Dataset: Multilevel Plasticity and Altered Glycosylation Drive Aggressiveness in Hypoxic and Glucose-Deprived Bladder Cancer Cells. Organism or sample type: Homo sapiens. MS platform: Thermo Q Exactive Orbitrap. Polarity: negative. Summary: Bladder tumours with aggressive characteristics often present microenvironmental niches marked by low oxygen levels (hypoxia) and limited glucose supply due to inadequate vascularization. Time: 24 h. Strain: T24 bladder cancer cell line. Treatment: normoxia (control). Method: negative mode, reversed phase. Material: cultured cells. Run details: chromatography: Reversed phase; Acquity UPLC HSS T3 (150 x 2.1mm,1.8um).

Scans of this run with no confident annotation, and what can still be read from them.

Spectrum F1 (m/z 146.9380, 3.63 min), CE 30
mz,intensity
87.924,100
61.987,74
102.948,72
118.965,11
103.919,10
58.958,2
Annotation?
Reads as inorganic or metal-containing ion.

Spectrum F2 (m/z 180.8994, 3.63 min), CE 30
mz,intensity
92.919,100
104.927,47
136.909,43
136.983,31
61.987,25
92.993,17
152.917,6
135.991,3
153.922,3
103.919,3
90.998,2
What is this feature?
Reads as inorganic or metal-containing ion. The spectrum may be mixed.

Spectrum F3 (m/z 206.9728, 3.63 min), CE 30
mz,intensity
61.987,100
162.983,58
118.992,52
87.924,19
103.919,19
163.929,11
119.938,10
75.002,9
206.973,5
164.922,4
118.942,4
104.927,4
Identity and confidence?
Reads as inorganic or metal-containing ion.

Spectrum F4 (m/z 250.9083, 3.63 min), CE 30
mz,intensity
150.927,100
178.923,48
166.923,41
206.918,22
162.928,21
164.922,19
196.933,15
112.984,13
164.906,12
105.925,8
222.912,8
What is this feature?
Reads as inorganic or metal-containing ion.

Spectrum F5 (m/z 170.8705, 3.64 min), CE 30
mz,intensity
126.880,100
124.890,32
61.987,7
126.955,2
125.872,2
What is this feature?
Reads as inorganic or metal-containing ion. The spectrum may be mixed.

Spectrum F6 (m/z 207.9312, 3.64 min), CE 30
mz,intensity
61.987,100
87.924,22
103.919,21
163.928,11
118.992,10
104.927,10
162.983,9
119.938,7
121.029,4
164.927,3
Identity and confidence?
Reads as inorganic or metal-containing ion. The spectrum may be mixed.

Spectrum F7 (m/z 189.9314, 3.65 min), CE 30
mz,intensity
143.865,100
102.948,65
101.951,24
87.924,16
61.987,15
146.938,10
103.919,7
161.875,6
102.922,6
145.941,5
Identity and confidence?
Reads as inorganic or metal-containing ion. The spectrum may be mixed.

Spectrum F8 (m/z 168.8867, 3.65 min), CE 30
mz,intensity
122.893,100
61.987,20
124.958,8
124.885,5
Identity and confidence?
Reads as inorganic or metal-containing ion.

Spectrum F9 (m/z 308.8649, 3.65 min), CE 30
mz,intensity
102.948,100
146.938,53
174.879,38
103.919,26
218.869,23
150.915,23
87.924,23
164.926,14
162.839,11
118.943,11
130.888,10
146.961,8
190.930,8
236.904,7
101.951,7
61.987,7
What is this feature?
Reads as inorganic or metal-containing ion.

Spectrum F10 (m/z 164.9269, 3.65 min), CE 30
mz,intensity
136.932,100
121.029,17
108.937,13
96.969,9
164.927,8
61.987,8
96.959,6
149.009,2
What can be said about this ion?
Reads as inorganic or metal-containing ion.

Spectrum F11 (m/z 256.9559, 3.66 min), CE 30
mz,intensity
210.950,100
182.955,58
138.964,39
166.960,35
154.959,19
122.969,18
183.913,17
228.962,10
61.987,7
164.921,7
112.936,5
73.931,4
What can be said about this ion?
Reads as inorganic or metal-containing ion.

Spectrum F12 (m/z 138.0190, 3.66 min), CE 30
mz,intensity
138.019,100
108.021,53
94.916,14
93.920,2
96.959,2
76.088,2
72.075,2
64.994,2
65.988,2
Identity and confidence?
Tentative composition C6H4NO3-.

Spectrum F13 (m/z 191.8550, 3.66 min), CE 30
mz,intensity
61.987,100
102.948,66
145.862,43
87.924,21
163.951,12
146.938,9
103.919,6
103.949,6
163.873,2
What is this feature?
Reads as inorganic or metal-containing ion. The spectrum may be mixed.

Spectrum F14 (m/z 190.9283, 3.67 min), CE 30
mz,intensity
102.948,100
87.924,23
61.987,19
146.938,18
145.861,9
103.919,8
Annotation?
Reads as inorganic or metal-containing ion.

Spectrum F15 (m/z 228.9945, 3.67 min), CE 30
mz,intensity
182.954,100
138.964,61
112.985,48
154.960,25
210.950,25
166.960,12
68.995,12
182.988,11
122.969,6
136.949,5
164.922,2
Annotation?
Reads as inorganic or metal-containing ion.
